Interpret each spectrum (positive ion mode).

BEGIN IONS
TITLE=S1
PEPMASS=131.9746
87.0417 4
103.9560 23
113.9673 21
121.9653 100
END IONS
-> Reads as inorganic or metal-containing ion. Confidence 0.80. tR 418 s.

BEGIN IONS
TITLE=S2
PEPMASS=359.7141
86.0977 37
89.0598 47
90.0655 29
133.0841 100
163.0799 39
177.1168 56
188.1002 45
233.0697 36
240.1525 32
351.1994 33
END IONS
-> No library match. No formula scored well. Small ions: 89.0598 C4H9O2+. tR 185 s.

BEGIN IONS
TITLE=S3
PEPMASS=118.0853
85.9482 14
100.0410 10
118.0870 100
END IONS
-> Ion formula probably C5H12NO2+. tR 320 s.

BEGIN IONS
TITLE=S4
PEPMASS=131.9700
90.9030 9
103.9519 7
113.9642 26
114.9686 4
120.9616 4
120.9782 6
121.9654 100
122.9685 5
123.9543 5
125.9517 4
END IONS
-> Reads as inorganic or metal-containing ion. Confidence 0.80. tR 598 s.

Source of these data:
Source: Homo sapiens
Mass spectrometer: maXis
Preparation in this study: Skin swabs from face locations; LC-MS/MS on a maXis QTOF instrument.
Run details: treatment: Colgate facial cleanser; time: day 14, 88 hours after use; material: facial skin swab
Dataset: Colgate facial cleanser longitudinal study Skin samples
Tags: Facial cleanser, skin, temporal
